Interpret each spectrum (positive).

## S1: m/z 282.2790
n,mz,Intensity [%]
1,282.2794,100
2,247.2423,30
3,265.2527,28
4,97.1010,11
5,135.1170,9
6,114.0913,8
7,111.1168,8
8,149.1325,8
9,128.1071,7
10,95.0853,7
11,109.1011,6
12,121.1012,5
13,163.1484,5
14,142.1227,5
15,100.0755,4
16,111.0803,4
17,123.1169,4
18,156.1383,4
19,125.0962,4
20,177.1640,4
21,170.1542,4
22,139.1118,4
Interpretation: A weak lead: FA 18:1 amide, C18H35NO, [M+H]+. Estimated probability 0.61. Eluted at 1580 s.
Peak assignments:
282.2794 = C18H36NO+ (precursor)
265.2527 = C18H33O+ (loss of NH3)
247.2423 = C18H31+ (loss of H2O + NH3)
170.1542 = C10H20NO+
156.1383 = C9H18NO+
149.1325 = C11H17+
142.1227 = C8H16NO+
139.1118 = C9H15O+
135.1170 = C10H15+
128.1071 = C7H14NO+
125.0962 = C8H13O+
123.1169 = C9H15+
121.1012 = C9H13+
114.0913 = C6H12NO+
111.1168 = C8H15+
111.0803 = C7H11O+
109.1011 = C8H13+
100.0755 = C5H10NO+
97.1010 = C7H13+
95.0853 = C7H11+

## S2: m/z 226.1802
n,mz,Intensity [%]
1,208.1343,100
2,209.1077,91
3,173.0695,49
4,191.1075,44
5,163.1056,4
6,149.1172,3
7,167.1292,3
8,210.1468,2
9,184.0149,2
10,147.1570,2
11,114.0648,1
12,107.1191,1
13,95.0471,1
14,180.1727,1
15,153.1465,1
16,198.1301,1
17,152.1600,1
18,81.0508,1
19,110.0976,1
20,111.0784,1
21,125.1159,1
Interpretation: The ion is C13H24NO2+. This scan alone may not settle the call. Some main peaks are unassigned, so the spectrum may be mixed. Eluted at 1583 s.

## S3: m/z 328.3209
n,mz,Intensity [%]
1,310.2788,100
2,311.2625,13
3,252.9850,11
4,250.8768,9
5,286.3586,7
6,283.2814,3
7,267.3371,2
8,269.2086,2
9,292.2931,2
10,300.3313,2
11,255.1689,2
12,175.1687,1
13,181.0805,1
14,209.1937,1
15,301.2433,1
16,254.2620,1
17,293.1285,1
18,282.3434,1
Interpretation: Tentative composition C20H42NO2+. Some main peaks are unassigned, so the spectrum may be mixed. Eluted at 1588 s.

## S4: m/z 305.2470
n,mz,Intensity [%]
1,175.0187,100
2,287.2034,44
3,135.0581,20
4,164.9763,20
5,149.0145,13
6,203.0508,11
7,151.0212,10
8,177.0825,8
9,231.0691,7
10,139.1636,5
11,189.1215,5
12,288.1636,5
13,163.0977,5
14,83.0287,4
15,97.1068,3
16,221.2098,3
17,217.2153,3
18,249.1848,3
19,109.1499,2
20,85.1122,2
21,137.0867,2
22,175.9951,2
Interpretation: The ion is C20H33O2+. This scan alone may not settle the call. Some main peaks are unassigned, so the spectrum may be mixed. Eluted at 1593 s.

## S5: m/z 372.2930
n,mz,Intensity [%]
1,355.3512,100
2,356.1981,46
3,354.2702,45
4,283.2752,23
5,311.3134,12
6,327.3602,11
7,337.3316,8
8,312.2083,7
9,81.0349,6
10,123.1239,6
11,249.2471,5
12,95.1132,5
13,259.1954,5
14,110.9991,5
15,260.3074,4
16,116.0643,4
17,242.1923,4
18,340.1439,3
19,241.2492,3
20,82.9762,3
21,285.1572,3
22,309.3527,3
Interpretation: The ion is C21H42NO2S+. This scan alone may not settle the call. Some main peaks are unassigned, so the spectrum may be mixed. Eluted at 1596 s.

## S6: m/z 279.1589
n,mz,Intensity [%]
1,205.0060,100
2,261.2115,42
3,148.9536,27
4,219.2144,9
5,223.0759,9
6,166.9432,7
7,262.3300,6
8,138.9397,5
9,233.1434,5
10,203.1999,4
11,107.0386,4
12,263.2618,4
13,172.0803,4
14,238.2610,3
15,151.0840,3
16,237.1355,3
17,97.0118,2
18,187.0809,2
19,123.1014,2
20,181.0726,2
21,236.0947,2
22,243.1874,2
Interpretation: The ion is C16H23O4+. This scan alone may not settle the call. Some main peaks are unassigned, so the spectrum may be mixed. Eluted at 1604 s.

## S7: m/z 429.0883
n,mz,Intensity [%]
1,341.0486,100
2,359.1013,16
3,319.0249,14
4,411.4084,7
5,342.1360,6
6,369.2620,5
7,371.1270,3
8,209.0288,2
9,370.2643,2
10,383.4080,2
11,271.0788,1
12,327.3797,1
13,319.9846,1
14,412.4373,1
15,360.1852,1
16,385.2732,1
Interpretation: Likely siloxane background ion. This scan alone may not settle the call. Estimated probability 0.93. Eluted at 1613 s.

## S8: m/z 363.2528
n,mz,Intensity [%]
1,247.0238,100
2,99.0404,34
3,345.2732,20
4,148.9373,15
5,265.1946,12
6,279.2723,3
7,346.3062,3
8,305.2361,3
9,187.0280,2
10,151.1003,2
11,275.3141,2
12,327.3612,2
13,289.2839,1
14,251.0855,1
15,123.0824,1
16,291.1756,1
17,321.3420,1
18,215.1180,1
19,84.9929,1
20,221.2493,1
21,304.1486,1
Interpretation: The ion is C22H35O4+. This scan alone may not settle the call. Some main peaks are unassigned, so the spectrum may be mixed. Eluted at 1618 s.

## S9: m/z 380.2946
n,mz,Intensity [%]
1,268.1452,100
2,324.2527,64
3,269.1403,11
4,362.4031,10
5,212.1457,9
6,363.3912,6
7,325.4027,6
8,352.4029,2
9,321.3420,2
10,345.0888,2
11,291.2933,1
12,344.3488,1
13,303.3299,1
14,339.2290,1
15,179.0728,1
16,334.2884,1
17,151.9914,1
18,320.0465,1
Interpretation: The ion is C26H38NO+. This scan alone may not settle the call. Eluted at 1620 s.

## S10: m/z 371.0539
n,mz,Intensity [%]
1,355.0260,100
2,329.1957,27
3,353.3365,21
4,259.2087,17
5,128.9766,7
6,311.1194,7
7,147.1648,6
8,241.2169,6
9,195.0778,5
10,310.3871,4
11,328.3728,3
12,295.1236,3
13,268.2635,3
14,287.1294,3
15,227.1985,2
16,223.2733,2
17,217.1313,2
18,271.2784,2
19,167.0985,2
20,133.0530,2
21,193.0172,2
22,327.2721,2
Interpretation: Likely metal adduct ion. This scan alone may not settle the call. Estimated probability 0.76. Eluted at 1633 s.

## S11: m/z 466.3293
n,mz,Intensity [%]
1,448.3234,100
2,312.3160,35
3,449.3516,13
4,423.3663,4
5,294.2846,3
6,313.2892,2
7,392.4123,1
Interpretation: The ion is C23H49NO6P+. This scan alone may not settle the call. Eluted at 1637 s.

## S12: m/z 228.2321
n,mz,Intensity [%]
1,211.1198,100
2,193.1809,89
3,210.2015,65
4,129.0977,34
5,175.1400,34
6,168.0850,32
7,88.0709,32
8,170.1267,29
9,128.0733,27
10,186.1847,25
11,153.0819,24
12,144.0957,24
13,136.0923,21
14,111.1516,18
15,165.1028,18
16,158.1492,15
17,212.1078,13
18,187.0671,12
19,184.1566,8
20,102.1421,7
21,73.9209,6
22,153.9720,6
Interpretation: Tentative composition C14H30NO+. This scan alone may not settle the call. Some main peaks are unassigned, so the spectrum may be mixed. Eluted at 1639 s.

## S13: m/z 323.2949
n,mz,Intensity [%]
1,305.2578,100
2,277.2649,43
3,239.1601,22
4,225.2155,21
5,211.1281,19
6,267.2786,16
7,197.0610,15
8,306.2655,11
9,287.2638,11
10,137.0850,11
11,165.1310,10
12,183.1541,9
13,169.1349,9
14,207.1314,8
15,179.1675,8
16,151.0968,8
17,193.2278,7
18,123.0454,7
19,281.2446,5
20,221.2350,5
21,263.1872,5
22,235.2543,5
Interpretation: The ion is C21H39O2+. This scan alone may not settle the call. Some main peaks are unassigned, so the spectrum may be mixed. Eluted at 1650 s.

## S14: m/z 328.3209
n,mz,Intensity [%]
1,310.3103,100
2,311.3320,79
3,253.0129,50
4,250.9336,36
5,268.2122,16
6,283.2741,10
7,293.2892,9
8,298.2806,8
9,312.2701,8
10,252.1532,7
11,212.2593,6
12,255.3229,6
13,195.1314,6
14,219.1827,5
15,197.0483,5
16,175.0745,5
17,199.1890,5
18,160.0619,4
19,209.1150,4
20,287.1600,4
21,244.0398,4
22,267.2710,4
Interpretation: The ion is C20H42NO2+. Eluted at 1652 s.

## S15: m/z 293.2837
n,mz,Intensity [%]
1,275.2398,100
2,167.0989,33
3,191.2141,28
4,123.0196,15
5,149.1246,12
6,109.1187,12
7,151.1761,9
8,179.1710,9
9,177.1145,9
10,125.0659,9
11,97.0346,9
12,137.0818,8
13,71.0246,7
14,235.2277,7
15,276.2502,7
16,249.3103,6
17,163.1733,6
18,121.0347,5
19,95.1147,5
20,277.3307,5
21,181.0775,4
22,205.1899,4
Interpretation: The ion is C20H37O+. This scan alone may not settle the call. Some main peaks are unassigned, so the spectrum may be mixed. Eluted at 1658 s.

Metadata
Organism or sample type: Homo sapiens
Mass spectrometer: LTQ Orbitrap Velos
Sample: time: 0 hours; material: Calu-3 2B4 cells; treatment: MERS-CoV expressing RFP infection; method: lipidomics, positive mode
Data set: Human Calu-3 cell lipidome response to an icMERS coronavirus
